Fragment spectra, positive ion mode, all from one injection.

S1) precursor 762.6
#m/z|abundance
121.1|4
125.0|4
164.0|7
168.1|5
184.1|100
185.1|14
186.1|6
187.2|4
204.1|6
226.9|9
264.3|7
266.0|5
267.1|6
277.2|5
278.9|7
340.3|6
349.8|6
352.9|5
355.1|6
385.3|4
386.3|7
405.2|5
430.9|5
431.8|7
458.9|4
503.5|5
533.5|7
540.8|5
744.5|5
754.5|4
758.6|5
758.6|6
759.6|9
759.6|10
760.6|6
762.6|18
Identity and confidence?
Ion C42H85NO8P+, likely [M+H]+ of C42H84NO8P; structure open. Class: Glycerophospholipids. Observed at 558 s.

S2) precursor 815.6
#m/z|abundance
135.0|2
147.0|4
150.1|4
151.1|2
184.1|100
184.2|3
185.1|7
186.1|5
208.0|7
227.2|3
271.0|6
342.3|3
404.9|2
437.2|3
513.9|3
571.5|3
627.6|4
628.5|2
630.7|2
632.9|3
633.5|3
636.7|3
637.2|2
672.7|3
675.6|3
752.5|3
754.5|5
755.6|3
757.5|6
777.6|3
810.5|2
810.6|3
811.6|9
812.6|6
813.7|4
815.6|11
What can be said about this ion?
A weak lead: PC 38:2, C46H88NO8P, [M+H]+. What was isolated is the M+1 isotope of that ion. Observed at 554 s.

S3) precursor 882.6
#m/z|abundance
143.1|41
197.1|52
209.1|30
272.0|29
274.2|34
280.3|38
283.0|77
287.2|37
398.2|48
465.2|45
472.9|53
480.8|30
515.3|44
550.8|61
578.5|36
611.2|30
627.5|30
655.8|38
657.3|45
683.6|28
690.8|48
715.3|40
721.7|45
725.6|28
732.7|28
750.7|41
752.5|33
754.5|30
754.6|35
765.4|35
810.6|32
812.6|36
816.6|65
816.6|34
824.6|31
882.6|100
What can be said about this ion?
Best ion formula, uncertain: C46H85NNaO13+. Another ion of the same compound would help confirm this. Observed at 530 s.

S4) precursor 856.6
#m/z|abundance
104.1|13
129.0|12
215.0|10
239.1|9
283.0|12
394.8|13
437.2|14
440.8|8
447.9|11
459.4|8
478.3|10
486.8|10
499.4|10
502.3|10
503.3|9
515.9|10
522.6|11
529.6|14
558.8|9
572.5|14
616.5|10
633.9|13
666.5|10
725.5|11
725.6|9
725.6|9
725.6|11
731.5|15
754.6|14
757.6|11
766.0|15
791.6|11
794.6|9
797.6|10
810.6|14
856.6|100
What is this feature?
Best ion formula, uncertain: C44H83NNaO13+. Another ion of the same compound would help confirm this. Observed at 521 s.

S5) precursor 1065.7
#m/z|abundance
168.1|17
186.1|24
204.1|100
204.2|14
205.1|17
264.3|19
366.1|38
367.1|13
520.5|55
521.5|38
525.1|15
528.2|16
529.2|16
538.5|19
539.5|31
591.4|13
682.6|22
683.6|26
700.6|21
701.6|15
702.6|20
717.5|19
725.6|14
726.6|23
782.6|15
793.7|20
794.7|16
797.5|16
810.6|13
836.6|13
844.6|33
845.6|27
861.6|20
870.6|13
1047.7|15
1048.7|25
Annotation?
Best ion formula, uncertain: C54H101N2O18+. Observed at 540 s.

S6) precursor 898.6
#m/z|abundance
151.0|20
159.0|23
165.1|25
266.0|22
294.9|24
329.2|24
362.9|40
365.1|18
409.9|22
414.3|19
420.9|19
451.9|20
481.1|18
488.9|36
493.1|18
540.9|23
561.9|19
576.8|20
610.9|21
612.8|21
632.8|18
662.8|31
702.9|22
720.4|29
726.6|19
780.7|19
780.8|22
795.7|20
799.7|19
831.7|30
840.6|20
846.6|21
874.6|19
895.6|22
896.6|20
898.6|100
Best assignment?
Best ion formula, uncertain: C47H89NNaO13+. Another ion of the same compound would help confirm this. Observed at 586 s.

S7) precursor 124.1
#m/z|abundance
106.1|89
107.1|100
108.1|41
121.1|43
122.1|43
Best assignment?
Best ion formula, uncertain: C6H10N3+. A better scan would help confirm this. Observed at 634 s.

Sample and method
Organism or sample type: Homo sapiens
MS platform: maXis
Run details: extract: ethyl acetate then methanol; method: Bruker maXis qTOF, positive mode, LC-MS/MS; material: sputum; clinical group: cystic fibrosis
Study: CF Sputum Samples Exacerbation Longitudinal
Tags: cystic fibrosis, sputum
